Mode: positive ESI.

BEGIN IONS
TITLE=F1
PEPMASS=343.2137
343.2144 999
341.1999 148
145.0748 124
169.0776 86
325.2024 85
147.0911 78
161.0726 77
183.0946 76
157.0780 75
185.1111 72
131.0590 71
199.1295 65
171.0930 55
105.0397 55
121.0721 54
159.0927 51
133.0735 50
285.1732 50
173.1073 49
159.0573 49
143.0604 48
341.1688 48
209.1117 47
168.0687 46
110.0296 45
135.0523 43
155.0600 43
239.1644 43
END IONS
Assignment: Losses from the precursor: H2O to 325.2024. By mass alone: 173.1073 C11H13N2+, 143.0604 C9H7N2+. RT 3.3 min.

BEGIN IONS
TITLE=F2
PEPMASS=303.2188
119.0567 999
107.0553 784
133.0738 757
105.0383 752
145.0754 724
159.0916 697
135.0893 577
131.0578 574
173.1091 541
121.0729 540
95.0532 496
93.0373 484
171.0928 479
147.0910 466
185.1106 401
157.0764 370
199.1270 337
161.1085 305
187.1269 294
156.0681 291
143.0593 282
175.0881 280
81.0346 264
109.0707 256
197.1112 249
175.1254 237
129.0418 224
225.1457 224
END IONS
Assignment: By mass alone: 157.0764 C10H9N2+. RT 3.3 min.

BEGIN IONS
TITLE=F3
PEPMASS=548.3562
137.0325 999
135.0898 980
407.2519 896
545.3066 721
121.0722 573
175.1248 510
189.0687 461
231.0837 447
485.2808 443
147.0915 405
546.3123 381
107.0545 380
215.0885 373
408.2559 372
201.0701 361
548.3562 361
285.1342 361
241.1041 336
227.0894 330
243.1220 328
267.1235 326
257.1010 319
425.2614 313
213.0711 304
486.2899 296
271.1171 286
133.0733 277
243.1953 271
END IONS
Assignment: Unassigned. RT 3.3 min.

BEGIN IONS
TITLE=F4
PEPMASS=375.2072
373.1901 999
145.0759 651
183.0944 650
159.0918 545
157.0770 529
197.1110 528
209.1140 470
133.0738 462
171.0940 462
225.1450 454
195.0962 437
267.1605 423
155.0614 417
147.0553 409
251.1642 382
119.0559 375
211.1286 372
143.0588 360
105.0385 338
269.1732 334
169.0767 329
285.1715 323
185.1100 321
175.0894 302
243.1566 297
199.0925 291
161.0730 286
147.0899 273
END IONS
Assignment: By mass alone: 145.0759 C9H9N2+. RT 3.3 min.

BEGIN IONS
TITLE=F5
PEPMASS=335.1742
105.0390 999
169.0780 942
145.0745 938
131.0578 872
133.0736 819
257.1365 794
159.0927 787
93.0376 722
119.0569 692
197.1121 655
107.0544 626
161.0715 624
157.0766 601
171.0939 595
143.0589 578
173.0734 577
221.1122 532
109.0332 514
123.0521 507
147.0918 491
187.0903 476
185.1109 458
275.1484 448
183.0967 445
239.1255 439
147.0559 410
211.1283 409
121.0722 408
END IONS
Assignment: By mass alone: 157.0766 C10H9N2+. RT 3.4 min.

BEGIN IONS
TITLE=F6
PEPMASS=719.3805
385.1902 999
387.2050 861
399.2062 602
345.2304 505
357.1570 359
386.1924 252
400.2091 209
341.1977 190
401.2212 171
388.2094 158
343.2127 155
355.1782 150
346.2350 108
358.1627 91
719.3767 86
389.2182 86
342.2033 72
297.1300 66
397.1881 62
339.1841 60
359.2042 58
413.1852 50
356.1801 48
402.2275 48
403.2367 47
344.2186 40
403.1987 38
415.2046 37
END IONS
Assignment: Tentative formulas, best first: C34H59N2O12S+, score 0.19. RT 3.4 min.

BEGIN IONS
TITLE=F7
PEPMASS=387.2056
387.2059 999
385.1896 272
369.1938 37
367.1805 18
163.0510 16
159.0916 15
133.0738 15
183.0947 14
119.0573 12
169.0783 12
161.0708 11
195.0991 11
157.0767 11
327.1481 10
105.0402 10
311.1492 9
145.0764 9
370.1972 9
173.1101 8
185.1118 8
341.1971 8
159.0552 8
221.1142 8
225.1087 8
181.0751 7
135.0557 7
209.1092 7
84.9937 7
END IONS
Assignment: Losses from the precursor: H2O to 369.1938. RT 3.4 min.

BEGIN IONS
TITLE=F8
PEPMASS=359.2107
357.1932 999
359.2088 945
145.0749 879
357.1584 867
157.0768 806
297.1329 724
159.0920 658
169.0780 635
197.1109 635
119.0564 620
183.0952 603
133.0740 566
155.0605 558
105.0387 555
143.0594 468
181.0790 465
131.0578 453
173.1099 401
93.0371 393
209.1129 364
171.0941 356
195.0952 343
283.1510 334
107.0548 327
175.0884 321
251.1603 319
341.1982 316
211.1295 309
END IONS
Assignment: No confident match or formula. RT 3.4 min.

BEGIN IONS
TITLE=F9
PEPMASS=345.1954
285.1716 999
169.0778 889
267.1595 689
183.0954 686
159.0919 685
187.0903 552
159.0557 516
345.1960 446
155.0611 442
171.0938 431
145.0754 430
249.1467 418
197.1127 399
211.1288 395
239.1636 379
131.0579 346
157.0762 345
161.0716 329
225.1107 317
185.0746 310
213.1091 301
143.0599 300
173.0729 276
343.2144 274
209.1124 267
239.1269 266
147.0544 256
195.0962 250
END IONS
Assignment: By mass alone: 157.0762 C10H9N2+, 143.0599 C9H7N2+. RT 3.4 min.

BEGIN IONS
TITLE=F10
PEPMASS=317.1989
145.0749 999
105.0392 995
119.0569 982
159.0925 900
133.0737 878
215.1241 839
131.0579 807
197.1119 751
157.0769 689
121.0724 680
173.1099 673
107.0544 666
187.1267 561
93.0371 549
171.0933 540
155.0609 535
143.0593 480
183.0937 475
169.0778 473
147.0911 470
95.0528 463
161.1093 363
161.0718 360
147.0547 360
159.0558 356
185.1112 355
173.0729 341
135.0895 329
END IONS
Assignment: By mass alone: 155.0609 C10H7N2+. RT 3.5 min.

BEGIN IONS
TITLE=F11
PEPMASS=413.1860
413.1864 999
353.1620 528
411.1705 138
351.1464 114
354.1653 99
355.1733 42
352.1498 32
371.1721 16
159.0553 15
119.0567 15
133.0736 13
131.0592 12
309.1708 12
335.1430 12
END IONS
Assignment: Tentative composition C26H25N2O3+. A better scan would help confirm this. RT 3.6 min.

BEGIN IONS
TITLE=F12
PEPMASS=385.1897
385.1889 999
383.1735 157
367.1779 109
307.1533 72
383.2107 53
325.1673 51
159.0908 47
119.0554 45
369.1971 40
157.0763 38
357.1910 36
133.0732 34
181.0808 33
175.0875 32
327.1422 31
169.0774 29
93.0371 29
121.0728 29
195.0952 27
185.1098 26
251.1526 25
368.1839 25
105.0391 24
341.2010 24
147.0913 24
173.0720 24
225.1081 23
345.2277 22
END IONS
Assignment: Losses from the precursor: H2O to 367.1779, C2H4O2 to 325.1673. By mass alone: 157.0763 C10H9N2+. RT 3.6 min.

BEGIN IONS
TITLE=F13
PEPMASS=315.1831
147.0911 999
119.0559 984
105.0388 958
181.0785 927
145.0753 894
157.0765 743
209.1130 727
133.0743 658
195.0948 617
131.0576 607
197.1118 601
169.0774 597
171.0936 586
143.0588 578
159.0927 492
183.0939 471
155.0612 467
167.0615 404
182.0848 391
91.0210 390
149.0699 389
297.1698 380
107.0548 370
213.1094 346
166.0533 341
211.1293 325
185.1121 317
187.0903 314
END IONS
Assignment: By mass alone: 157.0765 C10H9N2+. RT 3.7 min.

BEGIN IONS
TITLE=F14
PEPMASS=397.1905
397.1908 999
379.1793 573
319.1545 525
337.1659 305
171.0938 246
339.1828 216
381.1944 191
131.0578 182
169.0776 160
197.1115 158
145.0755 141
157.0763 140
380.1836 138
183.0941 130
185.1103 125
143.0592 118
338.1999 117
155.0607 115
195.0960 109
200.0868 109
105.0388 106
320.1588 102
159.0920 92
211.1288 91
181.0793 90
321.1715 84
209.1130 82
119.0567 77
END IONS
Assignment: Losses from the precursor: H2O to 379.1793. By mass alone: 157.0763 C10H9N2+, 155.0607 C10H7N2+, 145.0755 C9H9N2+. RT 3.8 min.

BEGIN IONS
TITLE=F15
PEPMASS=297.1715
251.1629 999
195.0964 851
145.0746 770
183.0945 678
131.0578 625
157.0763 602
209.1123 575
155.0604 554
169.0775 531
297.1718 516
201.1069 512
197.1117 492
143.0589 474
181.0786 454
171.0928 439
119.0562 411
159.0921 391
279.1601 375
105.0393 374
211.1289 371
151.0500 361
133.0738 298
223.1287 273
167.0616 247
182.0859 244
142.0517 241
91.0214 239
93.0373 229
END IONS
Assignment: Losses from the precursor: H2O to 279.1601. By mass alone: 157.0763 C10H9N2+. RT 3.8 min.

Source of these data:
Source: Sarcophyton glaucum
MS platform: maXis
Study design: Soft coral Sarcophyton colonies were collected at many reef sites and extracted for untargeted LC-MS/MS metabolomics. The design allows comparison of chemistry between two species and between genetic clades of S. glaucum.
Sample metadata: genotype: clade F; material: soft coral tissue, dried; latitude and longitude as deposited: 7.27 N, 134.53 E; method: C18 reverse phase, ESI positive, maXis; extract: dichloromethane-methanol (1:1)
Study: Sarcophyton coral samples from Palau
Accession: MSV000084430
